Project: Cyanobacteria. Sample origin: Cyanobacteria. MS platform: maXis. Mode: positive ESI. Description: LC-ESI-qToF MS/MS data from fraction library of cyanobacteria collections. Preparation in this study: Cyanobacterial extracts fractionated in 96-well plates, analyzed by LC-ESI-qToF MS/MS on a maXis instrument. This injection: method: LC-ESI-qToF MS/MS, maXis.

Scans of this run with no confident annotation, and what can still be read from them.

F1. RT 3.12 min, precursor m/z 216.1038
134.974 : 5 / 141.074 : 5 / 142.062 : 13 / 144.080 : 15 C10H10N+ loss of C3H4O2 / 145.098 : 11 / 160.077 : 20 C10H10NO+ loss of C3H4O / 167.080 : 6 / 173.086 : 5 / 175.182 : 6 / 175.968 : 5 / 181.087 : 7 / 188.070 : 100 C11H10NO2+ loss of C2H4 / 189.072 : 15 / 216.103 : 51 C13H14NO2+ (precursor)
Result: Tentative composition C13H14NO2+.

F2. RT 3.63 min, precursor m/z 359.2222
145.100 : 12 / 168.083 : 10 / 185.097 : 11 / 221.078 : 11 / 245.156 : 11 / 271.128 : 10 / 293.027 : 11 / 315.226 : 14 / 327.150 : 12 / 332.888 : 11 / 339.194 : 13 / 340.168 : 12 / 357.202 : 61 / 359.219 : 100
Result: Tentative composition C22H31O4+. A better scan would help confirm this.

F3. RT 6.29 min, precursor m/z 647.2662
159.967 : 6 / 270.147 : 7 / 279.161 : 6 C16H23O4+ / 307.074 : 7 / 331.191 : 6 / 333.210 : 13 / 335.124 : 100 / 336.128 : 22 / 344.240 : 7 / 357.200 : 6 C20H30NaO4+ / 365.149 : 6 C24H22NaO2+ / 366.136 : 7 / 372.658 : 7 / 496.294 : 7
Result: Tentative composition C38H40NaO8+. The call may need more than this one scan.

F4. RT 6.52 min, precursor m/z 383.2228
273.215 : 4 / 279.157 : 8 / 287.172 : 5 / 295.191 : 4 / 301.216 : 4 / 323.198 : 100 C20H28NaO2+ loss of C2H4O2 / 324.199 : 25 / 325.211 : 5 C20H30NaO2+ loss of C2H2O2 / 341.208 : 10 C20H30NaO3+ loss of C2H2O / 364.225 : 12 / 367.226 : 5 / 381.262 : 5 / 383.217 : 17 C22H32NaO4+ (precursor)
Result: Tentative composition C22H32NaO4+.

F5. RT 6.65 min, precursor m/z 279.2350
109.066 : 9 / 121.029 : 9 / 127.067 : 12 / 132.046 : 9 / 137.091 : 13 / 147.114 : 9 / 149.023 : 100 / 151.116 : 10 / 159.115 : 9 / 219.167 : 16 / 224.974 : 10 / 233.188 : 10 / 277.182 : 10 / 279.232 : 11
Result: Tentative composition C18H31O2+. A better scan would help confirm this. Much of the strong signal is not assigned to this ion.

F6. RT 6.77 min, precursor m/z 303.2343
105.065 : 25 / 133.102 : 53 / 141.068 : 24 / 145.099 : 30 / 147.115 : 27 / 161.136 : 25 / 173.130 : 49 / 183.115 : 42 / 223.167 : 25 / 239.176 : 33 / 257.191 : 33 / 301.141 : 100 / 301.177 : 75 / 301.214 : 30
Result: Tentative composition C20H31O2+. A better scan would help confirm this. Much of the strong signal is not assigned to this ion.

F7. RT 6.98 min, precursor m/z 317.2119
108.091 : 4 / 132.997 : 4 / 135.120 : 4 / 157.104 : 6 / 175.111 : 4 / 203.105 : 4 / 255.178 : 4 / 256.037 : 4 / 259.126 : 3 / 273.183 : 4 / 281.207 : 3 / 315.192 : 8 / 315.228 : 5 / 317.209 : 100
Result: Tentative composition C20H29O3+.

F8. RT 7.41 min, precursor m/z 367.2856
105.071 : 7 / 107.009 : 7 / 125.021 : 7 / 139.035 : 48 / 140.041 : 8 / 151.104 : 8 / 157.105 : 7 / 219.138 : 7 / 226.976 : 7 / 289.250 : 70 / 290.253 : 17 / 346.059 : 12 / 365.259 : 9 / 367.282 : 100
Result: Tentative composition C22H39O4+.

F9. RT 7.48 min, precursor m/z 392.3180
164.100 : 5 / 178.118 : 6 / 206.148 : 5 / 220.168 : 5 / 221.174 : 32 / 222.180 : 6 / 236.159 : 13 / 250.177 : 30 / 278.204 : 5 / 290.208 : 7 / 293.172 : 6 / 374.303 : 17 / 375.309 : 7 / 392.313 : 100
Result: Tentative composition C24H42NO3+. A better scan would help confirm this.

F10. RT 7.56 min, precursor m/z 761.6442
203.145 : 8 C14H19O+ / 262.177 : 56 / 263.183 : 13 C13H27O5+ / 319.224 : 26 / 320.231 : 15 / 373.232 : 11 / 374.299 : 9 C22H41NNaO2+ / 391.247 : 33 / 392.245 : 10 / 392.314 : 100 / 393.261 : 17 / 393.316 : 21 / 394.318 : 7 / 395.264 : 9
Result: Tentative composition C44H86N2NaO6+. A better scan would help confirm this.

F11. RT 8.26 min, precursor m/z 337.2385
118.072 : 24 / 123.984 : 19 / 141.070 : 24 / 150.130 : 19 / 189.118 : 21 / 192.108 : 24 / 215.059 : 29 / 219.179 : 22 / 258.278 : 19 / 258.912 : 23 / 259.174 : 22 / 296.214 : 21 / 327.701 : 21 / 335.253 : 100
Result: Tentative composition C18H34NaO4+. Another ion of the same compound would help confirm this.

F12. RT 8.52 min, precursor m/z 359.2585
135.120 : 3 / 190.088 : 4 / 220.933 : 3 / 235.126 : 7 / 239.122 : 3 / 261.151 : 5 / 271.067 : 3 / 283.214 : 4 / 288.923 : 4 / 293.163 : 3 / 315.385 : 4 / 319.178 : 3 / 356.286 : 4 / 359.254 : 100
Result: Tentative composition C21H36NaO3+. Another ion of the same compound would help confirm this.

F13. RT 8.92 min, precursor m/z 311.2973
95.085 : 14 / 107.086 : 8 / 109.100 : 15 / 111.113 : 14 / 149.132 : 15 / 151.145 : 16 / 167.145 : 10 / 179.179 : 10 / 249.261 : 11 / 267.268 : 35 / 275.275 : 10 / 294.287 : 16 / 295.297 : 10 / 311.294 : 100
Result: Tentative composition C20H39O2+. A better scan would help confirm this.

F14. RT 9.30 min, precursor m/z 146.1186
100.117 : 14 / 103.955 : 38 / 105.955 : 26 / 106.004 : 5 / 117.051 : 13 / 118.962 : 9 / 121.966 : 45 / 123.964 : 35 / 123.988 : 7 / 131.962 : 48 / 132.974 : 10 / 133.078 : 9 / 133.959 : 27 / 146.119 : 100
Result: Reads as inorganic or metal-containing ion.

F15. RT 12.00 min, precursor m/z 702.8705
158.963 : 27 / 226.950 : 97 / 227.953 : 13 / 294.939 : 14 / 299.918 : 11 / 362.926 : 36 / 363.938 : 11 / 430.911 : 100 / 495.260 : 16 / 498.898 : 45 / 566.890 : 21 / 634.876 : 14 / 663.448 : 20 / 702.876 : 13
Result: Probably not a sample metabolite as such: salt cluster ion, C10H6O16F6Na9+. A better scan would help confirm this.

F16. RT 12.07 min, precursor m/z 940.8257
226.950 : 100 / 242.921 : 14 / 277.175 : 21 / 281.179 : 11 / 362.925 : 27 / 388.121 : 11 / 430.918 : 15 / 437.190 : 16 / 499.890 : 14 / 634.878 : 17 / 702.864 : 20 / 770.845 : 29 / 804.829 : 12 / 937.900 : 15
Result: Tentative composition C60H108NO6+. What was isolated is the M+2 isotope of that ion.

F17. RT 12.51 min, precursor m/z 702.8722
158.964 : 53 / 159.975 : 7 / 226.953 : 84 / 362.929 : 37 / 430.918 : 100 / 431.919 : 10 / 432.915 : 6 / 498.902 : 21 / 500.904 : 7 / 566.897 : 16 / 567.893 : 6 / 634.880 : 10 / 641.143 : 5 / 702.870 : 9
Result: Probably not a sample metabolite as such: salt cluster ion, C10H6O16F6Na9+.
